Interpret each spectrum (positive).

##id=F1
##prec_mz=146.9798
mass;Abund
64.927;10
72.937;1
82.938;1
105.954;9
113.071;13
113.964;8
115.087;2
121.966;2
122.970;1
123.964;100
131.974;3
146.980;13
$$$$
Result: Likely inorganic or metal-containing ion. (p = 0.80). Eluted at 7.5 min.

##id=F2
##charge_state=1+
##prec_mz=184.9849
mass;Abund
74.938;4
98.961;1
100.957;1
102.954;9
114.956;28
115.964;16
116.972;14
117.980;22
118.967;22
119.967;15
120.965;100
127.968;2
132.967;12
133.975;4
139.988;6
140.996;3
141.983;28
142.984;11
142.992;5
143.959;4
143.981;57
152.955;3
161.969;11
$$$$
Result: Likely inorganic or metal-containing ion. (p = 0.80). Eluted at 7.5 min.

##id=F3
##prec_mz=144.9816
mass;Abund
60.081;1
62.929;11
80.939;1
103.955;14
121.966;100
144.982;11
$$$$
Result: Likely inorganic or metal-containing ion. (p = 0.80). Eluted at 7.5 min.

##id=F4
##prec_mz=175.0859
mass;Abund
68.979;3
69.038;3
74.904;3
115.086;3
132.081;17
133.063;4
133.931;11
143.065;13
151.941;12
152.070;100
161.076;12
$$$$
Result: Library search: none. Formula: undetermined. Precursor loses HNCO to 132.081. Small ions: 132.081 C9H10N+. Eluted at 7.5 min.

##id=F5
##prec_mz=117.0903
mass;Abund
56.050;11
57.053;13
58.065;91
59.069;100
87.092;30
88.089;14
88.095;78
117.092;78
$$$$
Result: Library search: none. Formula: undetermined. Small ions: 87.092 C4H11N2+, 58.065 C3H8N+, 56.050 C3H6N+. Eluted at 7.5 min.

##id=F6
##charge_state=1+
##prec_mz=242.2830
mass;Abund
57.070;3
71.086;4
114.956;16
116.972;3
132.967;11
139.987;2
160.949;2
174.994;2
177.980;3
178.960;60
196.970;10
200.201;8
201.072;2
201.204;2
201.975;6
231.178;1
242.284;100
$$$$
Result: Ion formula probably C16H36N+. This spectrum alone may not be enough to confirm it. Eluted at 7.6 min.

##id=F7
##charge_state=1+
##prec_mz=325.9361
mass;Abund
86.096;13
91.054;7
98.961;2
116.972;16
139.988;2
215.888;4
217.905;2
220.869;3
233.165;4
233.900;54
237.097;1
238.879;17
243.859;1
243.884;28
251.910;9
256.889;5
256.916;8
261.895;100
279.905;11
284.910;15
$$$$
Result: Likely inorganic or metal-containing ion. (p = 0.80). Eluted at 7.6 min.

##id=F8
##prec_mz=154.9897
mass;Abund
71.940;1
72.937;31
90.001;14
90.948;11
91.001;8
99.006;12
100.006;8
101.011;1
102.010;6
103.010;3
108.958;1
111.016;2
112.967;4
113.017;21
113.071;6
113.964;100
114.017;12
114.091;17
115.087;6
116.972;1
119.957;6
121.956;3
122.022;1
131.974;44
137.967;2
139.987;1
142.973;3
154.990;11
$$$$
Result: Probably not a sample metabolite as such: iron adduct ion, FeC4H7N2O+. (p = 0.91). Eluted at 7.5 min.

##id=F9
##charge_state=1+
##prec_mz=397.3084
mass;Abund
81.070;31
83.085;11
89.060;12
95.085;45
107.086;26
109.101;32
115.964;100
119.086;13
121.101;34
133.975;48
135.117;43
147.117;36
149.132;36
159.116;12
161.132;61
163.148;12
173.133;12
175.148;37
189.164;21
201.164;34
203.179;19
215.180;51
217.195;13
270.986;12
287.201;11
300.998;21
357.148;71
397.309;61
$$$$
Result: The ion is C27H41O2+. (p = 0.97). Eluted at 7.6 min.
Possible structures for C27H44O4 [M+H-2H2O]+ (probability): 3alpha,7beta-dihydroxy-5beta-cholest-24-en-26-oic acid, CC(=CCCC(C)C1CCC2C3C(O)CC4CC(O)CCC4(C)C3CCC12C)C(=O)O: 7% | CC(=CCCC(C)C1CCC2C3CC(O)C4CC(O)CCC4(C)C3CCC12C)C(=O)O: 3% | CC(CCC=CCC(=O)O)C1CCC2C3C(O)CC4CC(O)CCC4(C)C3CCC12C: 3% | something else: 87%
Peak assignments: 81.070: C6H9+ | 83.085: C6H11+ | 95.085: C7H11+ | 107.086: C8H11+ | 109.101: C8H13+ | 119.086: C9H11+ | 121.101: C9H13+ | 135.117: C10H15+ | 147.117: C11H15+ | 149.132: C11H17+ | 159.116: C12H15+ | 161.132: C12H17+ | 163.148: C12H19+ | 173.133: C13H17+ | 175.148: C13H19+ | 189.164: C14H21+ | 201.164: C15H21+ | 203.179: C15H23+ | 215.180: C16H23+ | 217.195: C16H25+ | 287.201: C19H27O2+ | 397.309: precursor

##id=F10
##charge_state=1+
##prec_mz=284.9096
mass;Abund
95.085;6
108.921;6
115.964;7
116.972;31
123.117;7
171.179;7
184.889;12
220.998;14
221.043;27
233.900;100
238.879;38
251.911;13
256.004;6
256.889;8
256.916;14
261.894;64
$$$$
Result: Likely inorganic or metal-containing ion. (p = 0.80). Eluted at 7.4 min.

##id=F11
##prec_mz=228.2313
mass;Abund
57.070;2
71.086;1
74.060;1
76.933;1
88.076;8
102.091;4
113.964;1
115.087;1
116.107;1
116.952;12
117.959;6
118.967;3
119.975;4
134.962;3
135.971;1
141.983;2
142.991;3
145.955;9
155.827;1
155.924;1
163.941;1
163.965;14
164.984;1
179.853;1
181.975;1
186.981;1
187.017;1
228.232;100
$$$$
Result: The ion is C14H30NO+. Eluted at 7.6 min.

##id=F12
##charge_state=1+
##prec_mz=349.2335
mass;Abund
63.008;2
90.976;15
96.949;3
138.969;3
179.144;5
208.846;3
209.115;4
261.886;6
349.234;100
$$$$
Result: Ion formula probably C19H34NaO4+. This ion alone may not settle the call. Eluted at 7.5 min.

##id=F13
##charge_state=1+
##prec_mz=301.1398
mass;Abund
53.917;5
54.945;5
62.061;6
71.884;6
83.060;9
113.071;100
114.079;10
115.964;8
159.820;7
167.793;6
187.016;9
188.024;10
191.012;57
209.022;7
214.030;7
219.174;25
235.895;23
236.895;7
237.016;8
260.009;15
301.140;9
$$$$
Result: Ion formula probably C16H22NaO4+. This ion alone may not settle the call. Some main peaks are unassigned, so the spectrum may be mixed. Eluted at 7.6 min.

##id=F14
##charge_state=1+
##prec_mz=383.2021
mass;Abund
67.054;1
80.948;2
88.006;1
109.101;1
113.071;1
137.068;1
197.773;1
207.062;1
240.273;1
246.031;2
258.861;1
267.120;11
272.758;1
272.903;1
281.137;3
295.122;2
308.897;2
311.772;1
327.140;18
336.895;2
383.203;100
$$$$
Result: [M+Na]+ of C18H32O7; best candidate, uncertain: Tributyl citrate, CCCCOC(=O)CC(O)(CC(=O)OCCCC)C(=O)OCCCC. (p = 0.70). Eluted at 7.5 min.
Possible structures for C18H32O7 [M+Na]+ (probability): Tributyl citrate, CCCCOC(=O)CC(O)(CC(=O)OCCCC)C(=O)OCCCC: 70% | tris(2-methylpropyl) 2-hydroxypropane-1,2,3-tricarboxylate, CC(C)COC(=O)CC(O)(CC(=O)OCC(C)C)C(=O)OCC(C)C: 12% | CCCCOC(=O)CC(CCCC)(OCC(=O)O)C(=O)OCCCC: 3% | something else: 15%
Peak assignments: 67.054: C5H7+ | 109.101: C8H13+ | 207.062: C9H12NaO4+ | 267.120: C12H20NaO5+ | 281.137: C15H21O5+ | 327.140: C14H24NaO7+ (loss of C4H8) | 383.203: precursor

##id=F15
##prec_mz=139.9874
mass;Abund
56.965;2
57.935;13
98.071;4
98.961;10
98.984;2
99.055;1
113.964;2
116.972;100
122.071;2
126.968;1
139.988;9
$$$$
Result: Probably not a sample metabolite as such: nickel adduct ion, NiC4H6N2+. (p = 0.60). Eluted at 7.6 min.

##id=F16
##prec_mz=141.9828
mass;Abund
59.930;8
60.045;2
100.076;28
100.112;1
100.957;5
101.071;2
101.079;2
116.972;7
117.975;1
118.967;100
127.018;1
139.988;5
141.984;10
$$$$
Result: Likely inorganic or metal-containing ion. (p = 0.80). Eluted at 7.6 min.

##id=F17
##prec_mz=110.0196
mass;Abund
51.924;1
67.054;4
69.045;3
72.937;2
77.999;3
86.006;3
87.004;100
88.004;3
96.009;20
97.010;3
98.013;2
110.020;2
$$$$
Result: Probably not a sample metabolite as such: magnesium adduct ion, MgC2H4N3O+. This scan alone may not settle the call. (p = 0.90). Eluted at 7.5 min.

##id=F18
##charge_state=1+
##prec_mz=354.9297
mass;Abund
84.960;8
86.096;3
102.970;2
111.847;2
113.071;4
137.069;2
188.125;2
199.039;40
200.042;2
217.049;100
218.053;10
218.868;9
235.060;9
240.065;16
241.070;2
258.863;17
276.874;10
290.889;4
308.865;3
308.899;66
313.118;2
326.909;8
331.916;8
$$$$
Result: Likely inorganic or metal-containing ion. This scan alone may not settle the call. (p = 0.71). Eluted at 7.6 min.

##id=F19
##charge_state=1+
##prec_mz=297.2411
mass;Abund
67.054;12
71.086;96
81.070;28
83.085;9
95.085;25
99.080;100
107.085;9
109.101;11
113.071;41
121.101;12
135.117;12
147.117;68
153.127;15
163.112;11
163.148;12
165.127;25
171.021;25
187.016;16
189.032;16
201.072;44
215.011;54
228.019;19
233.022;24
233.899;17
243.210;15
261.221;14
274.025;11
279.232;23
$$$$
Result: A weak lead: FA 18:2;O, C18H32O3, [M+H]+. (p = 0.64). Eluted at 7.5 min.
Peak assignments: 67.054: C5H7+ | 71.086: C5H11+ | 81.070: C6H9+ | 83.085: C6H11+ | 95.085: C7H11+ | 99.080: C6H11O+ | 107.085: C8H11+ | 109.101: C8H13+ | 121.101: C9H13+ | 135.117: C10H15+ | 147.117: C11H15+ | 153.127: C10H17O+ | 163.112: C11H15O+ | 163.148: C12H19+ | 165.127: C11H17O+ | 243.210: C18H27+ (loss of 3 H2O) | 261.221: C18H29O+ (loss of 2 H2O) | 279.232: C18H31O2+ (loss of H2O)

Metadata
Organism or sample type: Ursus thibetanus
Acquired on: Q Exactive
Study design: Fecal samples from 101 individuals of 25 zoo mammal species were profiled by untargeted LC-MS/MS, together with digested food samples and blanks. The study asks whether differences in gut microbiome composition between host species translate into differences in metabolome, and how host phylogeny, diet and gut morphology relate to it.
Method: LC-MS/MS, Q Exactive, DDA
Material: feces
Extract: 50% methanol
Data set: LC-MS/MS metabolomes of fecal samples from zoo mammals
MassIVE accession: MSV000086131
